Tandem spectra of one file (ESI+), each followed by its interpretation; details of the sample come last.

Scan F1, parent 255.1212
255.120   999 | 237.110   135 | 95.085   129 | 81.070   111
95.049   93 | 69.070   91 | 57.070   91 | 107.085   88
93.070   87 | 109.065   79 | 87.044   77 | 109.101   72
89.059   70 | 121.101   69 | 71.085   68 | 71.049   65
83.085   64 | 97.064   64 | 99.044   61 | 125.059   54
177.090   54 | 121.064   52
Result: C11H20NaO5+; most likely C11H20O5 as [M+Na]+. No structure assigned. This scan alone may not settle the call. Eluted at 59 s.
Peak formulas, by exact mass: 57.070: C4H9+; 69.070: C5H9+; 71.049: C4H7O+; 71.085: C5H11+; 81.070: C6H9+; 83.085: C6H11+; 87.044: C4H7O2+; 89.059: C4H9O2+; 93.070: C7H9+; 95.049: C6H7O+; 95.085: C7H11+; 97.064: C6H9O+; 99.044: C5H7O2+; 107.085: C8H11+; 109.065: C7H9O+; 109.101: C8H13+; 121.064: C8H9O+; 125.059: C7H9O2+; 177.090: C11H13O2+; 237.110: C11H18NaO4+; 255.120: C11H20NaO5+ (precursor)

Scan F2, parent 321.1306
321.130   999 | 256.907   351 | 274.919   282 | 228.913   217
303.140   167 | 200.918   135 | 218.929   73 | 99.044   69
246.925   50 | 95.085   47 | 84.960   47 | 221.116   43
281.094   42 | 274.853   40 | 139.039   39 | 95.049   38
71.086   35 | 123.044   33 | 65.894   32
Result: Best ion formula, uncertain: C15H22NaO6+. This scan alone may not settle the call. Much of the strong signal is not assigned to this ion. Eluted at 60 s.

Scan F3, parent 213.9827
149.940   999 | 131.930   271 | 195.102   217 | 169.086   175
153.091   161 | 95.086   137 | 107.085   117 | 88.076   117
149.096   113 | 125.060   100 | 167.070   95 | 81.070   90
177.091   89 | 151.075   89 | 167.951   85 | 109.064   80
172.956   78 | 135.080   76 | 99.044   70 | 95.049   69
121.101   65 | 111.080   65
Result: No annotation. Eluted at 60 s.

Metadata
Source given for the study: built environment
Instrument: Q Exactive
Extract: 50% ethanol
Method: C18 positive ESI Q Exactive Plus
Data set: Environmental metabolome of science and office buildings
